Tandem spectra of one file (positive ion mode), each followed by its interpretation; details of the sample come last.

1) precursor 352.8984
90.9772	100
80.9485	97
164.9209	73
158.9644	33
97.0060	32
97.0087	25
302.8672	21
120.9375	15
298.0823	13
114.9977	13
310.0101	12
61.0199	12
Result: Reads as inorganic or metal-containing ion. (p = 0.80). It comes off at 33.0 min. Collision energy 27.5.

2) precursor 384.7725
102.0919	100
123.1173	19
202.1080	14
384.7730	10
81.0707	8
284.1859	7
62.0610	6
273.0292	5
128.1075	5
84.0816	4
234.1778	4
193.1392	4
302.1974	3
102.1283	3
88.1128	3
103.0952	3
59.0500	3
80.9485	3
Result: Small ions: 123.1173 C9H15+, 102.0919 C5H12NO+, 81.0707 C6H9+, 62.0610 C2H8NO+. It comes off at 32.4 min. Collision energy 27.5.

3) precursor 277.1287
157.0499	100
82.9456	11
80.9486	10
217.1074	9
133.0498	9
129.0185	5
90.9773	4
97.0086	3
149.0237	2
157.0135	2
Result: [M+H]+ of C12H20O7, probably Triethyl citrate, CCOC(=O)CC(O)(CC(=O)OCC)C(=O)OCC. Likely class: Carboxylic acids and derivatives. (p = 0.88). It comes off at 30.8 min. Collision energy 27.5.
Candidates for C12H20O7 [M+H]+, with the chance of each: Triethyl citrate, CCOC(=O)CC(O)(CC(=O)OCC)C(=O)OCC, p=0.88; other, p=0.12
Peak formulas, by exact mass: 217.1074 = C10H17O5+ loss of C2H4O2; 157.0499 = C7H9O4+; 133.0498 = C5H9O4+; 129.0185 = C5H5O4+

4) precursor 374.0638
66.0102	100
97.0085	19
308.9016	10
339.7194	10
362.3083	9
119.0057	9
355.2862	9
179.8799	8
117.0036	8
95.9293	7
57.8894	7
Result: Candidate ion formulas, none certain: C14H17NO9P+, score 0.50. It comes off at 33.0 min. Collision energy 27.5.

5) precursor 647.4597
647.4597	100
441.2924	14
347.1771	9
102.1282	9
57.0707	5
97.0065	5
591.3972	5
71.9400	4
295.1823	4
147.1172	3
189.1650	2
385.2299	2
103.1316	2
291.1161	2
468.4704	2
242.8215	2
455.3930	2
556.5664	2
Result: Tentatively Irgafos 168, CC(C)(C)c1ccc(OP(Oc2ccc(C(C)(C)C)cc2C(C)(C)C)Oc2ccc(C(C)(C)C)cc2C(C)(C)C)c(C(C)(C)C)c1 or a related isomer (C42H63O3P, [M+H]+). It comes off at 30.0 min. Collision energy 27.5.

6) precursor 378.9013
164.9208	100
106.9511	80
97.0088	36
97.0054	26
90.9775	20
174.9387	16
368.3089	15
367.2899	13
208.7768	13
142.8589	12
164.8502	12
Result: Reads as inorganic or metal-containing ion. (p = 0.80). It comes off at 33.0 min. Collision energy 27.5.

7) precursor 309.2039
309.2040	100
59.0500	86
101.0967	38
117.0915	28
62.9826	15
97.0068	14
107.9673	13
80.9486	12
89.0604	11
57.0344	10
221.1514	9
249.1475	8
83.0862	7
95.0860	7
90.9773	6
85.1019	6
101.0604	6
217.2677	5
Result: [M+Na]+ of C16H30O4, probably 2,2,4-Trimethyl-1,3-pentadienol diisobutyrate, CC(C)C(=O)OCC(C)(C)C(OC(=O)C(C)C)C(C)C. Likely class: Carboxylic acids and derivatives. Another ion of the same compound would help confirm this. (p = 0.81) The spectrum may be mixed. It comes off at 31.3 min. Collision energy 27.5.
Peak formulas, by exact mass: 309.2040 = precursor; 249.1475 = C13H22NaO3+ loss of C3H8O; 221.1514 = C12H22NaO2+ loss of C4H8O2; 117.0915 = C6H13O2+; 101.0967 = C6H13O+; 101.0604 = C5H9O2+; 95.0860 = C7H11+; 85.1019 = C6H13+; 83.0862 = C6H11+; 59.0500 = C3H7O+; 57.0344 = C3H5O+

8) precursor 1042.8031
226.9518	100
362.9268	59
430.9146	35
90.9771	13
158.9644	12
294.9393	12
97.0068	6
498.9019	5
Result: Likely salt cluster ion: C15H11O26F6Na14+. (p = 0.90). It comes off at 32.8 min. Collision energy 27.5.

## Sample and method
Source: Homo sapiens
Acquired on: Thermo Q Exactive Orbitrap
Sample metadata: extract: hexane phase; method: hexane phase; reversed phase C18; positive mode; treatment: adipogenic differentiation cocktail; time: day 12; material: Adipocyte spheroids; strain: TERT-hWA
Study: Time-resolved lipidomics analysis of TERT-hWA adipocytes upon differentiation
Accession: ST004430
